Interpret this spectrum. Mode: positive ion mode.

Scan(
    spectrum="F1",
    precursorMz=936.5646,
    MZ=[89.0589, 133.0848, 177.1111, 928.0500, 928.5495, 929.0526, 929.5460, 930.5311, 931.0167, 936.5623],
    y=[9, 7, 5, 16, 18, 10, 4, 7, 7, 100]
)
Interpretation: Small ions: 89.0589 C4H9O2+. Commonly read as 89.0589 (polyethylene glycol unit), though other structures fit.
